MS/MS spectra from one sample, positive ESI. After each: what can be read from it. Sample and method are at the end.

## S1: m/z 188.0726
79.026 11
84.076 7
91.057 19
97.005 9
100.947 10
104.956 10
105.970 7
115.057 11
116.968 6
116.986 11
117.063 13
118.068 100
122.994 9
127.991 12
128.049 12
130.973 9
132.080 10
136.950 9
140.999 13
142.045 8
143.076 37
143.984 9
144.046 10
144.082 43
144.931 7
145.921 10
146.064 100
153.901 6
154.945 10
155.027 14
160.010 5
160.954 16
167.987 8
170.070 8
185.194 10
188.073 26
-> Ion formula probably C11H10NO2+. Much of the strong signal is not assigned to this ion. Elutes at 0.7 min.

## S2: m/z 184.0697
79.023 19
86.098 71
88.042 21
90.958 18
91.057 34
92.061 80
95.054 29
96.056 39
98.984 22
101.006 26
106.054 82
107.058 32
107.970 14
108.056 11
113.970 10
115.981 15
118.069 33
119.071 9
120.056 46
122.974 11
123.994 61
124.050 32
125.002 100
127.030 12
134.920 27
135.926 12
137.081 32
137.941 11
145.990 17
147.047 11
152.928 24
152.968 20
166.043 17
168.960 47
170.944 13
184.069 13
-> Losses from the precursor: C2H4O2 to 124.050. Elutes at 0.5 min.

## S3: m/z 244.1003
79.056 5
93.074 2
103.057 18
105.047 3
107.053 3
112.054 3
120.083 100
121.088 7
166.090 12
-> Candidate ion formulas, none certain: C11H18NO3S+ (score 0.47, explains 85%). Elutes at 0.5 min.

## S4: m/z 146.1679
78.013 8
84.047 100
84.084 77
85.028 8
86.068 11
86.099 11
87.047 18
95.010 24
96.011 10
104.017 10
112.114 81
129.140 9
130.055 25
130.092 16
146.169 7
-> Unassigned. Elutes at 0.3 min.

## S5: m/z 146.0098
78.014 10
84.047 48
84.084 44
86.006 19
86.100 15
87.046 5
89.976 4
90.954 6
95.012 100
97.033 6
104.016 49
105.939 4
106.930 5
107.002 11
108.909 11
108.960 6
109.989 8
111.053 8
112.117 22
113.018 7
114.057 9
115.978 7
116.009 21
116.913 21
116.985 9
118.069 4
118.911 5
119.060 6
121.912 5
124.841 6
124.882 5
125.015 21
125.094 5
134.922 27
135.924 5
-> Unknown. Elutes at 0.7 min.

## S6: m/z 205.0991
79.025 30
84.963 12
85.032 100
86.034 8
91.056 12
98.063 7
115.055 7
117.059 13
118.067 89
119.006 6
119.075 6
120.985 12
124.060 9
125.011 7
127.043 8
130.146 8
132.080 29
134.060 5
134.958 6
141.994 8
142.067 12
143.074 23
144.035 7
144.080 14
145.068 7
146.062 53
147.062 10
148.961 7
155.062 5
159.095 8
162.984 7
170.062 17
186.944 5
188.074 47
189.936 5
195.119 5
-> C11H13N2O2+; most likely C11H12N2O2 as [M+H]+. No structure assigned. Elutes at 0.7 min.

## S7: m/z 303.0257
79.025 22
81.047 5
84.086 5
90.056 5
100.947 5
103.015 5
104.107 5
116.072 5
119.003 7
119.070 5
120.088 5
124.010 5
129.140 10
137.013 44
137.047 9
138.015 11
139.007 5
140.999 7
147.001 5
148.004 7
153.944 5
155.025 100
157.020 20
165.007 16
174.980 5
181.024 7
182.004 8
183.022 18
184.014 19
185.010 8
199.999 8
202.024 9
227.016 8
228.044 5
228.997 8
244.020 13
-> No confident match or formula. Elutes at 0.5 min.

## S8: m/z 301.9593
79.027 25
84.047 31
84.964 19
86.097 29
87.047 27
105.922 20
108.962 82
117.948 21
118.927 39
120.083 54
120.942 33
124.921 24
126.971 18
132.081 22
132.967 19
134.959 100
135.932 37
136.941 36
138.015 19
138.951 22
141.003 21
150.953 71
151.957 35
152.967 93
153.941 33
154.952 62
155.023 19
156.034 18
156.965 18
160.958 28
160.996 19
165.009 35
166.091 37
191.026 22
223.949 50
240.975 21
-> No confident match or formula. Elutes at 0.8 min.

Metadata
Mass spectrometer: maXis
Run type: pooled QC
Method: aqueous extract
Project: Molecular changes associated with cutaneous leishmaniasis
Tags: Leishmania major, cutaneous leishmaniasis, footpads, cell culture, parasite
